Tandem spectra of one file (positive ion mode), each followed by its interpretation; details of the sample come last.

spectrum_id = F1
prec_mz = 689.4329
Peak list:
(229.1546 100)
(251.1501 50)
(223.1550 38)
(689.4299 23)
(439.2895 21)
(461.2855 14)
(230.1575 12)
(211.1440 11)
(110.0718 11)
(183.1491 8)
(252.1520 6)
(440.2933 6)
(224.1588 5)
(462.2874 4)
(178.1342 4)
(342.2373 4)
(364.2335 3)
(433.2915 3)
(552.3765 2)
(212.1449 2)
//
[M+H]+ of C34H56N8O7; a weak lead is CC(C)CC(NC(=O)C1CCCN1C(=O)C(CC(C)C)NC(=O)C1CCCN1C(=O)C(CC(C)C)NC(=O)C(N)Cc1cnc[nH]1)C(=O)O or something close to it. RT = 281 s.
Peak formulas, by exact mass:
689.4299: C34H57N8O7+ precursor
439.2895: C17H39N6O7+
229.1546: C11H21N2O3+
211.1440: C11H19N2O2+
183.1491: C10H19N2O+
110.0718: C5H8N3+
Structure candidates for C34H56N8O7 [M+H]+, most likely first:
CC(C)CC(NC(=O)C1CCCN1C(=O)C(CC(C)C)NC(=O)C1CCCN1C(=O)C(CC(C)C)NC(=O)C(N)Cc1cnc[nH]1)C(=O)O, p=31%
CC(C)CC(N)C(=O)NC(Cc1cnc[nH]1)C(=O)NC(CC(C)C)C(=O)N1CCCC1C(=O)NC(CC(C)C)C(=O)N1CCCC1C(=O)O, p=4%
other, p=65%

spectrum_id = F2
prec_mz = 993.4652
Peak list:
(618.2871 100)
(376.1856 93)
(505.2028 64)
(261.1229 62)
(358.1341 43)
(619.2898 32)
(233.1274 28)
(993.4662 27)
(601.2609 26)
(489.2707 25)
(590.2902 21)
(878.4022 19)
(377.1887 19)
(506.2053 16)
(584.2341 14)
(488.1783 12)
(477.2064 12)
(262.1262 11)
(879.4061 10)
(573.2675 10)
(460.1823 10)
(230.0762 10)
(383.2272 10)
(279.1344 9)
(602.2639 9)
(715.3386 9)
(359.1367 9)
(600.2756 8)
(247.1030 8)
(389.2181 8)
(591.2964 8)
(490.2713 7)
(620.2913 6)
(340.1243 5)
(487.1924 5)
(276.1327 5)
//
C47H65N10O14+; most likely C47H64N10O14 as [M+H]+. No structure assigned. RT = 306 s.
Peak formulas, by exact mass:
993.4662: C47H65N10O14+ precursor
878.4022: C42H56N9O12+
276.1327: C10H14N9O+
261.1229: C14H17N2O3+

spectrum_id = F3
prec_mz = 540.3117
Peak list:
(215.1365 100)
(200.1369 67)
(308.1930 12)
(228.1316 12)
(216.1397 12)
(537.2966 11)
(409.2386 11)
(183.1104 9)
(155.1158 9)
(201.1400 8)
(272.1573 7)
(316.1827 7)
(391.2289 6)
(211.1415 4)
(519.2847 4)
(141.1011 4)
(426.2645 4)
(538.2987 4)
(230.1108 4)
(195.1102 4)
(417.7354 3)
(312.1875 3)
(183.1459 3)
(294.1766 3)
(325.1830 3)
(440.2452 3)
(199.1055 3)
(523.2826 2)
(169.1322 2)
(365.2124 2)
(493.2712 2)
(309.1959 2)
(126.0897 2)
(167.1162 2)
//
Unknown. RT = 273 s

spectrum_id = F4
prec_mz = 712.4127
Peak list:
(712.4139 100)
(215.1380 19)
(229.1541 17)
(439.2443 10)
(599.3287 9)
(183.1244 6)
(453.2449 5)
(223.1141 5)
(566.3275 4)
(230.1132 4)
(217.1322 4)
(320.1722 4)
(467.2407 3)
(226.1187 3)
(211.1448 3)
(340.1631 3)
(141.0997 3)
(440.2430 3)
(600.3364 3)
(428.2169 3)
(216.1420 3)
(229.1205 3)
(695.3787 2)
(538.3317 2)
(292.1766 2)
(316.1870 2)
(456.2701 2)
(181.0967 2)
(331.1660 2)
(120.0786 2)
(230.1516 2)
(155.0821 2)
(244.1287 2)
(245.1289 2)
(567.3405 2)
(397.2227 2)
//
Tentative composition C35H54N9O7+. RT = 281 s.
Peak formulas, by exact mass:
712.4139: C35H54N9O7+ precursor
600.3364: C29H44N8O6+•
599.3287: C29H43N8O6+
567.3405: C29H43N8O4+
566.3275: C33H40N7O2+
538.3317: C32H40N7O+
467.2407: C24H31N6O4+
245.1289: C14H17N2O2+
244.1287: C10H18N3O4+
230.1132: C9H16N3O4+
229.1541: C11H21N2O3+
229.1205: C11H13N6+
226.1187: C10H16N3O3+
211.1448: C11H19N2O2+
183.1244: C8H15N4O+
181.0967: C9H13N2O2+
155.0821: C7H11N2O2+

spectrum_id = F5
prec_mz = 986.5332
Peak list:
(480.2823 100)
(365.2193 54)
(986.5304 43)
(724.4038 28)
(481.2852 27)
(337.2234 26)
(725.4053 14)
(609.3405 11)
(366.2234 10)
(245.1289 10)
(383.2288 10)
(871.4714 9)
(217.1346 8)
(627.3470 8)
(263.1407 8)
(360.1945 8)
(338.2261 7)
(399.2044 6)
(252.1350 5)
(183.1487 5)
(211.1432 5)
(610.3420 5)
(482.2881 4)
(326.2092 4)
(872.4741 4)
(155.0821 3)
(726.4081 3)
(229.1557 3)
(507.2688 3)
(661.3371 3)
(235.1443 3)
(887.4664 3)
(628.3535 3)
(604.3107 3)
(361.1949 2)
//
[M+H]+ of C51H71N9O11; a weak lead is CCC(C)C(NC(=O)C1CCCN1C(=O)CNC(=O)C1CCCN1C(=O)C(Cc1ccccc1)NC(=O)C1CCCN1C(=O)C(Cc1ccc(O)cc1)NC(=O)C(N)C(C)C)C(=O)N1CCCC1C(=O)O or something close to it. RT = 307 s.
Peak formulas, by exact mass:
986.5304: C51H72N9O11+ precursor
263.1407: C14H19N2O3+
252.1350: C12H18N3O3+
245.1289: C14H17N2O2+
217.1346: C13H17N2O+
183.1487: C10H19N2O+
Structure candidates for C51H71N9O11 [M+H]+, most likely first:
CCC(C)C(NC(=O)C1CCCN1C(=O)CNC(=O)C1CCCN1C(=O)C(Cc1ccccc1)NC(=O)C1CCCN1C(=O)C(Cc1ccc(O)cc1)NC(=O)C(N)C(C)C)C(=O)N1CCCC1C(=O)O, p=53%
CC(C)CC(NC(=O)C1CCCN1C(=O)CNC(=O)C1CCCN1C(=O)C(Cc1ccccc1)NC(=O)C1CCCN1C(=O)C(Cc1ccc(O)cc1)NC(=O)C(N)C(C)C)C(=O)N1CCCC1C(=O)O (in silico), p=3%
other, p=44%

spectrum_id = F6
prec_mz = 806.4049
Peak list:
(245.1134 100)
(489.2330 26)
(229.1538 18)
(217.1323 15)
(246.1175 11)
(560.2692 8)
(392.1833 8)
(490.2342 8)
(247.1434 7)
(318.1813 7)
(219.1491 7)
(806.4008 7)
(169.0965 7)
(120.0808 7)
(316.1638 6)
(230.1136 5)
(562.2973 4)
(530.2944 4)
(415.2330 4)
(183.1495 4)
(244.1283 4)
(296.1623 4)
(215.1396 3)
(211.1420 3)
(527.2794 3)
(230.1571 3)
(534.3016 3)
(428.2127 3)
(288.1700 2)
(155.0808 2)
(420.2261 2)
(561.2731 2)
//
[M+H]+ of C41H55N7O10; a weak lead is CC(NC(=O)C(NC(=O)C(N)Cc1ccccc1)C(C)C)C(=O)N1CCCC1C(=O)NC(Cc1ccccc1)C(=O)N1CCCC1C(=O)NC(CCC(=O)O)C(=O)O or something close to it. Class: Carboxylic acids and derivatives. RT = 289 s.
Peak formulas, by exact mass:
806.4008: C41H56N7O10+ precursor
560.2692: C22H38N7O10+
318.1813: C17H24N3O3+
245.1134: C10H17N2O5+
230.1136: C9H16N3O4+
219.1491: C13H19N2O+
169.0965: C8H13N2O2+
120.0808: C8H10N+
Structure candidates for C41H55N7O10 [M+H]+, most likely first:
CC(NC(=O)C(NC(=O)C(N)Cc1ccccc1)C(C)C)C(=O)N1CCCC1C(=O)NC(Cc1ccccc1)C(=O)N1CCCC1C(=O)NC(CCC(=O)O)C(=O)O, p=60%
other, p=40%

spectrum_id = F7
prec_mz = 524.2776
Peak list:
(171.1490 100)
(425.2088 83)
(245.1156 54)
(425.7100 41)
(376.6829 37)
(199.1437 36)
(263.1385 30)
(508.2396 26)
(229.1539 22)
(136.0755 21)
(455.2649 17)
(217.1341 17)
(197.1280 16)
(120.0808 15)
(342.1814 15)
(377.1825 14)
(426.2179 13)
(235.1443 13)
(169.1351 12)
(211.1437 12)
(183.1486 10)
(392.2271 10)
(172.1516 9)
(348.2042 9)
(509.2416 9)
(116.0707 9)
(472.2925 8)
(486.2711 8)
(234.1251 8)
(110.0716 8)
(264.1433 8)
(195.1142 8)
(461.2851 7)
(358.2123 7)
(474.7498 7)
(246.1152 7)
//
Small ions: 120.0808 C8H10N+, 116.0707 C5H10NO2+. Commonly read as 120.0808 (phenylalanine immonium), though other structures fit. RT = 295 s

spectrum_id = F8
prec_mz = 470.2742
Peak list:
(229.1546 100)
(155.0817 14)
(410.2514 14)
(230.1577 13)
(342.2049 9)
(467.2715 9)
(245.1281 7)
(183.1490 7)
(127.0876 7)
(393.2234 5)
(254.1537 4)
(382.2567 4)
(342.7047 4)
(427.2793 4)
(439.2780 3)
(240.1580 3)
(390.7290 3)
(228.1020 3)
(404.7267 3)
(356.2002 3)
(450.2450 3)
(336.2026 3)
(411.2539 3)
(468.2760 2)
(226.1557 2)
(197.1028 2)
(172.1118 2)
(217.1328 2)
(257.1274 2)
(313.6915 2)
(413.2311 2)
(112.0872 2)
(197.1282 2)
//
Small ions: 155.0817 C7H11N2O2+, 127.0876 C6H11N2O+. RT = 276 s

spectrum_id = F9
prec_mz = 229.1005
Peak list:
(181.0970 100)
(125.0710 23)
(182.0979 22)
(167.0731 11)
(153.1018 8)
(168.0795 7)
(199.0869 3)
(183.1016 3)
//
Tentative composition C10H17N2O2S+. The call may need more than this one scan. RT = 278 s.
Peak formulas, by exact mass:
181.0970: C9H13N2O2+ (CH4S lost)
153.1018: C8H13N2O+ (C2H4OS lost)
125.0710: C6H9N2O+

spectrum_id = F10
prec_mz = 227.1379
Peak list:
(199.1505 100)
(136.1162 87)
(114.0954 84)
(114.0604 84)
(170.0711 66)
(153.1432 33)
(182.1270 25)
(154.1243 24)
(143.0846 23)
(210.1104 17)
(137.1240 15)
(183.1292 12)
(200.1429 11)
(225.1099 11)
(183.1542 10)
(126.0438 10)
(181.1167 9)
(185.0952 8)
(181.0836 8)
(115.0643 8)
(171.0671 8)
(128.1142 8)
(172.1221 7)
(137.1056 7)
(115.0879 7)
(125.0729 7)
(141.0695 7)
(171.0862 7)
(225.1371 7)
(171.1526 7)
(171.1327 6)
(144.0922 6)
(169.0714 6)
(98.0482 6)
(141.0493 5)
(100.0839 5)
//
No confident match or formula. RT = 271 s

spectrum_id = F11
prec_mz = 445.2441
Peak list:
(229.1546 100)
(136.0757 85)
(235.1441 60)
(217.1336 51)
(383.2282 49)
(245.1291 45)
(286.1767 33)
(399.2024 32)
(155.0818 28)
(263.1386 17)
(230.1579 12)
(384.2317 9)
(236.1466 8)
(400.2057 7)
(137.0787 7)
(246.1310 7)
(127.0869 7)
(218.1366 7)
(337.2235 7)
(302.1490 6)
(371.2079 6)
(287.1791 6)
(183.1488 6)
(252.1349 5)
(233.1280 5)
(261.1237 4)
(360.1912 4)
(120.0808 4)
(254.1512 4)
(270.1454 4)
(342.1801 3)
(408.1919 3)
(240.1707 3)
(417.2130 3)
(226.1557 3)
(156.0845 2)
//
Formula candidates: C23H33N4O5+, score 0.14. Losses from the precursor: C2H6O to 399.2024. Small ions: 155.0818 C7H11N2O2+, 127.0869 C6H11N2O+. RT = 305 s

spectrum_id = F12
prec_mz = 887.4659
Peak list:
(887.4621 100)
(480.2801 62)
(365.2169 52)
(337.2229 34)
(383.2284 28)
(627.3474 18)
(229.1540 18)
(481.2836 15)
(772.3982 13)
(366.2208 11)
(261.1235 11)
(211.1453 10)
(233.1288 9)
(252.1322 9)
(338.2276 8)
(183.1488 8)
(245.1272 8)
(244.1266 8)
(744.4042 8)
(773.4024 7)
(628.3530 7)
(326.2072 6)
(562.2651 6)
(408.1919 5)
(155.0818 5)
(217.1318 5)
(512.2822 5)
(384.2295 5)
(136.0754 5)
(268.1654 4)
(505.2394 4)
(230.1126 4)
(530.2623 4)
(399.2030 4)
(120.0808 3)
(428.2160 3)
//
C46H63N8O10+; most likely C46H62N8O10 as [M+H]+. No structure assigned. Class: Carboxylic acids and derivatives. RT = 300 s.
Peak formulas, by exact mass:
887.4621: C46H63N8O10+ precursor
530.2623: C26H36N5O7+
365.2169: C17H33O8+
326.2072: C16H28N3O4+
268.1654: C13H22N3O3+
261.1235: C14H17N2O3+
244.1266: C5H18N5O6+
233.1288: C13H17N2O2+
211.1453: C11H19N2O2+
183.1488: C10H19N2O+
155.0818: C7H11N2O2+
136.0754: C8H10NO+
120.0808: C8H10N+
Structure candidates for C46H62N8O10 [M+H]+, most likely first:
CCC(C)C(NC(=O)C1CCCN1C(=O)CNC(=O)C1CCCN1C(=O)C(Cc1ccccc1)NC(=O)C1CCCN1C(=O)C(N)Cc1ccc(O)cc1)C(=O)N1CCCC1C(=O)O, p=30%
CC(C)CC(NC(=O)C1CCCN1C(=O)CNC(=O)C1CCCN1C(=O)C(Cc1ccccc1)NC(=O)C1CCCN1C(=O)C(N)Cc1ccc(O)cc1)C(=O)N1CCCC1C(=O)O (in silico), p=3%
other, p=67%

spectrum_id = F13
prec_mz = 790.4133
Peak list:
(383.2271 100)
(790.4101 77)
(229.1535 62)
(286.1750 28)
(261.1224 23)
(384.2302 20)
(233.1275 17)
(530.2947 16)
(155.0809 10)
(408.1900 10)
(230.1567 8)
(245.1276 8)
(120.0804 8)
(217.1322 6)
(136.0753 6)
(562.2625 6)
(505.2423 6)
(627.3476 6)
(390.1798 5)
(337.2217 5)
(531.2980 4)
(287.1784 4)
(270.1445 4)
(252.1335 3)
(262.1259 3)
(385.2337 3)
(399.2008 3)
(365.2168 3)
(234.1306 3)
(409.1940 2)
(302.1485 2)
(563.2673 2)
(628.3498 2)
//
[M+H]+ of C41H55N7O9; probably CCC(C)C(NC(=O)C1CCCN1C(=O)CNC(=O)C1CCCN1C(=O)C(Cc1ccccc1)NC(=O)C1CCCN1C(=O)C(N)Cc1ccc(O)cc1)C(=O)O or a near isomer. RT = 297 s.
Peak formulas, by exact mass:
790.4101: C41H56N7O9+ precursor
627.3476: C39H43N6O2+
562.2625: C25H36N7O8+
530.2947: C22H40N7O8+
286.1750: C11H22N6O3+•
233.1275: C11H15N5O+•
155.0809: C7H11N2O2+
136.0753: C8H10NO+
120.0804: C8H10N+
Structure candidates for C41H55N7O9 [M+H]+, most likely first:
CCC(C)C(NC(=O)C1CCCN1C(=O)CNC(=O)C1CCCN1C(=O)C(Cc1ccccc1)NC(=O)C1CCCN1C(=O)C(N)Cc1ccc(O)cc1)C(=O)O, p=73%
other, p=27%

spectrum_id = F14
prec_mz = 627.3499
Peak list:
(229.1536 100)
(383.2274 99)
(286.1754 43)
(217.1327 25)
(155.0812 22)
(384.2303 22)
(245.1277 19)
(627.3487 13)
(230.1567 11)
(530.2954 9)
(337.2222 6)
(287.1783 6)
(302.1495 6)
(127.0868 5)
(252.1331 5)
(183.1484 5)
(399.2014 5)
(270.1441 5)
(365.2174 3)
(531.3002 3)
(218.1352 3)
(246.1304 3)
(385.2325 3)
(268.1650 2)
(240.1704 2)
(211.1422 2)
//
[M+H]+ of C32H46N6O7; probably Isoleucine, L-prolyl-phenylalanyl-prolylglycyl-prolyl-, CCC(C)C(NC(=O)C1CCCN1C(=O)CNC(=O)C1CCCN1C(=O)C(Cc1ccccc1)NC(=O)C1CCCN1)C(=O)O or a near isomer. Class: Polypeptides. RT = 282 s.
Peak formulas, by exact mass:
627.3487: C32H47N6O7+ precursor
530.2954: C27H40N5O6+ (C5H7NO lost)
383.2274: C13H31N6O7+
302.1495: C16H20N3O3+
217.1327: C11H15N5+•
155.0812: C7H11N2O2+
127.0868: C6H11N2O+
Structure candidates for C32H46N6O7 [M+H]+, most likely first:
Isoleucine, L-prolyl-phenylalanyl-prolylglycyl-prolyl-, CCC(C)C(NC(=O)C1CCCN1C(=O)CNC(=O)C1CCCN1C(=O)C(Cc1ccccc1)NC(=O)C1CCCN1)C(=O)O, p=71%
CC(C)CC(NC(=O)C1CCCN1C(=O)CNC(=O)C1CCCN1C(=O)C(Cc1ccccc1)NC(=O)C1CCCN1)C(=O)O (in silico), p=3%
other, p=26%

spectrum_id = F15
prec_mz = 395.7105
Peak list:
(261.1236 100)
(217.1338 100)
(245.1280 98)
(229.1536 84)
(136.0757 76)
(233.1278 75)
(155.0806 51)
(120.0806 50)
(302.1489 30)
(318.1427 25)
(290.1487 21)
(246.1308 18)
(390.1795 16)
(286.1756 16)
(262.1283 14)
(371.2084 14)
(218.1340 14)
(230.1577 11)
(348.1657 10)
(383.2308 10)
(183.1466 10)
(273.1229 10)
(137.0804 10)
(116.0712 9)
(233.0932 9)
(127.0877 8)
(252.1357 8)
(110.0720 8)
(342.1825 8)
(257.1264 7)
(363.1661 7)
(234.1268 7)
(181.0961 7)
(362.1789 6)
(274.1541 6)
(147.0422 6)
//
Small ions: 127.0877 C6H11N2O+, 120.0806 C8H10N+, 116.0712 C5H10NO2+. Commonly read as 120.0806 (phenylalanine immonium), though other structures fit. RT = 299 s

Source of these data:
Species: Cutibacterium acnes
Mass spectrometer: maXis
Setting: anaerobic
Method: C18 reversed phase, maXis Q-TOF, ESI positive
Strain: KPA171202
Medium: BHI with XAD16
Extract: methanol-water (4:1)
Treatment: monoculture
Material: culture XAD16 extract
Project: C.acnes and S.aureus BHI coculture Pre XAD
